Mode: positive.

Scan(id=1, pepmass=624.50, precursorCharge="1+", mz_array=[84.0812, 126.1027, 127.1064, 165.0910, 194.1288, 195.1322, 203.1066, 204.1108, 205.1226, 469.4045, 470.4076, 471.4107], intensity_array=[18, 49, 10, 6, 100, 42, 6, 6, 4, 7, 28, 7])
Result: Fragments with one fitting formula: 84.0812 C5H10N+. Commonly read as 84.0812 (lysine or pipecolate immonium), though other structures fit. Eluted at 461 s.

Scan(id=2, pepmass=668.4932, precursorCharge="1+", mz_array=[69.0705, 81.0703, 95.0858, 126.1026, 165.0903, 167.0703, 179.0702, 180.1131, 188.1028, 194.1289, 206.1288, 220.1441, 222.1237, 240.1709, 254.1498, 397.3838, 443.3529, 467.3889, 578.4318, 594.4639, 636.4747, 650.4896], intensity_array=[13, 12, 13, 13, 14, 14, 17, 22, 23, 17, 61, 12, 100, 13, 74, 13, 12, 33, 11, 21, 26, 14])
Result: Fragments with one fitting formula: 95.0858 C7H11+, 81.0703 C6H9+, 69.0705 C5H9+. Eluted at 461 s.

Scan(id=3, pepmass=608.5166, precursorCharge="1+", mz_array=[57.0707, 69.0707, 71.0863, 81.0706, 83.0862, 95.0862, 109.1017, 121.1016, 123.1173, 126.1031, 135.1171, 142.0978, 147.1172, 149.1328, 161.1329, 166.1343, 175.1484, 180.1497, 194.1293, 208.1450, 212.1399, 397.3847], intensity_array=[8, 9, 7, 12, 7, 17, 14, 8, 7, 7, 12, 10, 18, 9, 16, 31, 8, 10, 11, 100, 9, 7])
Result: Fragments with one fitting formula: 161.1329 C12H17+, 149.1328 C11H17+, 147.1172 C11H15+, 142.0978 C6H12N3O+, 135.1171 C10H15+, 123.1173 C9H15+, 121.1016 C9H13+, 109.1017 C8H13+, 95.0862 C7H11+, 83.0862 C6H11+, 81.0706 C6H9+, 71.0863 C5H11+, 69.0707 C5H9+. Eluted at 463 s.

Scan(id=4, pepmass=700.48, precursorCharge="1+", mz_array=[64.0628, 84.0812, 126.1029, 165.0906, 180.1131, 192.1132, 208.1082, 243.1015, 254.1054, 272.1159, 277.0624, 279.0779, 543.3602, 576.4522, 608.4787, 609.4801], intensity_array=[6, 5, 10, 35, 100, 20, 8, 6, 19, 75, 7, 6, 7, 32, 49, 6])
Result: Fragments with one fitting formula: 84.0812 C5H10N+. Eluted at 463 s.

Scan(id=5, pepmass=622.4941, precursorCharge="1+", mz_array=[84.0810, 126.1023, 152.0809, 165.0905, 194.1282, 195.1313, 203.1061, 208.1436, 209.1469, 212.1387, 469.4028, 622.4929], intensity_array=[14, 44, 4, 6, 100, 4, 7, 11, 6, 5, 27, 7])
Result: Fragments with one fitting formula: 84.0810 C5H10N+. Eluted at 463 s.

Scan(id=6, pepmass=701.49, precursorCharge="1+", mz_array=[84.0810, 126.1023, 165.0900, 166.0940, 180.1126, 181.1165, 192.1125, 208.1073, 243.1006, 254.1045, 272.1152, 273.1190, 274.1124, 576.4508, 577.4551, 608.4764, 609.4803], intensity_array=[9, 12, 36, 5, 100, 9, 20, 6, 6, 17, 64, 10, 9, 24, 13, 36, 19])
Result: Fragments with one fitting formula: 84.0810 C5H10N+. Eluted at 463 s.

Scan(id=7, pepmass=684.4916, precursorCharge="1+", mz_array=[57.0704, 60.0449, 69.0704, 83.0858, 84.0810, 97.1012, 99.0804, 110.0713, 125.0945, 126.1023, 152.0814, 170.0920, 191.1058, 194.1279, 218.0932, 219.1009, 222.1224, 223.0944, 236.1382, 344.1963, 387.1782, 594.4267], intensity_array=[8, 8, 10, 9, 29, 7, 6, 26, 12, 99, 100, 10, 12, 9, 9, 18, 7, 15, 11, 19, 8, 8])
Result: Fragments with one fitting formula: 170.0920 C7H12N3O2+, 152.0814 C7H10N3O+, 110.0713 C5H8N3+, 99.0804 C6H11O+, 97.1012 C7H13+, 84.0810 C5H10N+, 83.0858 C6H11+, 69.0704 C5H9+, 60.0449 C2H6NO+, 57.0704 C4H9+. Commonly read as 110.0713 (histidine immonium), 84.0810 (lysine or pipecolate immonium), though other structures fit. Eluted at 463 s.

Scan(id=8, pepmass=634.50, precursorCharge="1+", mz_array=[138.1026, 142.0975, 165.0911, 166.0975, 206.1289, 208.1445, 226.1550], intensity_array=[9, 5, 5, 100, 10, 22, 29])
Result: Fragments with one fitting formula: 166.0975 C8H12N3O+, 138.1026 C7H12N3+. Eluted at 467 s.

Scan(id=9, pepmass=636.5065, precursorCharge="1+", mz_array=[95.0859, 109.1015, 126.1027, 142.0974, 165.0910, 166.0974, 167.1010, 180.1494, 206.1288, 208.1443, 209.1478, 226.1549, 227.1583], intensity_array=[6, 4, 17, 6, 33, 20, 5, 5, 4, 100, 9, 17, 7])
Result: Fragments with one fitting formula: 166.0974 C8H12N3O+, 142.0974 C6H12N3O+, 95.0859 C7H11+. Eluted at 469 s.

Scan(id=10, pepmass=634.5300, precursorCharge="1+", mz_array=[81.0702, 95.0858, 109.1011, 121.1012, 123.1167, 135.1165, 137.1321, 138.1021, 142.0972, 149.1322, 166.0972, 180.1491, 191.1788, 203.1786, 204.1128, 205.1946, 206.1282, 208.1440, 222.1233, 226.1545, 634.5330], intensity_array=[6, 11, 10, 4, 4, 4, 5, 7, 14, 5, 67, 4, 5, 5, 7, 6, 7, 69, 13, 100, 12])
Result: Fragments with one fitting formula: 166.0972 C8H12N3O+, 149.1322 C11H17+, 142.0972 C6H12N3O+, 138.1021 C7H12N3+, 137.1321 C10H17+, 109.1011 C8H13+, 95.0858 C7H11+, 81.0702 C6H9+. Eluted at 470 s.

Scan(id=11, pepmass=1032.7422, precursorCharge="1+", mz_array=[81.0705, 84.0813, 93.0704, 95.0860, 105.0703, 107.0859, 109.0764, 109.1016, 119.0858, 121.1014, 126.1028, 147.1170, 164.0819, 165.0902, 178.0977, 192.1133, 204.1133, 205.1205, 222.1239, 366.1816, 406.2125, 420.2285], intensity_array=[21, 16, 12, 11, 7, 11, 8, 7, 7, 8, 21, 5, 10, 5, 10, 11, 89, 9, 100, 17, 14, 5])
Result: Fragments with one fitting formula: 147.1170 C11H15+, 121.1014 C9H13+, 119.0858 C9H11+, 109.1016 C8H13+, 109.0764 C6H9N2+, 107.0859 C8H11+, 105.0703 C8H9+, 95.0860 C7H11+, 93.0704 C7H9+, 84.0813 C5H10N+, 81.0705 C6H9+. Commonly read as 84.0813 (lysine or pipecolate immonium), though other structures fit. Eluted at 470 s.

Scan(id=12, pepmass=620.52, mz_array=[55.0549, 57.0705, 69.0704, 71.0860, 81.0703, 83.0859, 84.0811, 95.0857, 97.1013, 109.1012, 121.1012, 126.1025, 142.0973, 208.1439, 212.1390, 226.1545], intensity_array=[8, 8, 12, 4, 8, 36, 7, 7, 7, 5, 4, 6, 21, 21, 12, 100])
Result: Fragments with one fitting formula: 142.0973 C6H12N3O+, 109.1012 C8H13+, 97.1013 C7H13+, 95.0857 C7H11+, 84.0811 C5H10N+, 83.0859 C6H11+, 81.0703 C6H9+, 69.0704 C5H9+, 57.0705 C4H9+, 55.0549 C4H7+. Eluted at 470 s.

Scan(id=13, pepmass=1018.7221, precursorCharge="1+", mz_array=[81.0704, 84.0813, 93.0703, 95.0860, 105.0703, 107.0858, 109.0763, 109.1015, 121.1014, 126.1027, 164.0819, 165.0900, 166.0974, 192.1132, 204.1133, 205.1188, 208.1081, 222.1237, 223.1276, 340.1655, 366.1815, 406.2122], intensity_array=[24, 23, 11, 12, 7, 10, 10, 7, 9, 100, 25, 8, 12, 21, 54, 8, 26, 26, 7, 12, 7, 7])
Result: Fragments with one fitting formula: 166.0974 C8H12N3O+, 121.1014 C9H13+, 109.1015 C8H13+, 109.0763 C6H9N2+, 107.0858 C8H11+, 105.0703 C8H9+, 95.0860 C7H11+, 93.0703 C7H9+, 84.0813 C5H10N+, 81.0704 C6H9+. Commonly read as 84.0813 (lysine or pipecolate immonium), though other structures fit. Eluted at 471 s.

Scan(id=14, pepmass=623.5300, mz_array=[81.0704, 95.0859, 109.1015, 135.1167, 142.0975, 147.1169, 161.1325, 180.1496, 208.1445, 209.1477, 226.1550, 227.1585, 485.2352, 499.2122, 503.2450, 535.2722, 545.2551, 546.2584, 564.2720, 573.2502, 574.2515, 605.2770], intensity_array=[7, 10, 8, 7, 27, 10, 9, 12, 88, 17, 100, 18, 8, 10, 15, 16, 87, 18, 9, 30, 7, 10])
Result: Fragments with one fitting formula: 161.1325 C12H17+, 147.1169 C11H15+, 142.0975 C6H12N3O+, 135.1167 C10H15+, 109.1015 C8H13+, 95.0859 C7H11+, 81.0704 C6H9+. Eluted at 471 s.

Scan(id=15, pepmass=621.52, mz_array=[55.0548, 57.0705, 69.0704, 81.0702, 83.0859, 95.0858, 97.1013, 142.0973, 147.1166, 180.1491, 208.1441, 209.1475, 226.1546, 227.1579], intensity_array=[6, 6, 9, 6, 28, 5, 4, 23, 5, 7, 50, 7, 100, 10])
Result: Fragments with one fitting formula: 142.0973 C6H12N3O+, 95.0858 C7H11+, 83.0859 C6H11+, 81.0702 C6H9+, 69.0704 C5H9+, 57.0705 C4H9+, 55.0548 C4H7+. Eluted at 473 s.

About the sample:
Organism or sample type: Euphorbiaceae
Acquired on: Q-Exactive Plus
Preparation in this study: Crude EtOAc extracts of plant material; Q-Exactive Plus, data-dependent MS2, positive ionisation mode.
Setting: New Caledonia
Extract: ethyl acetate
Material: plant crude extract
Method: Q-Exactive Plus, ddMS2, positive mode
Study: New Caledonian Euphorbiaceae part1
Tags: euphorbiaceae, new-caledonia
Repository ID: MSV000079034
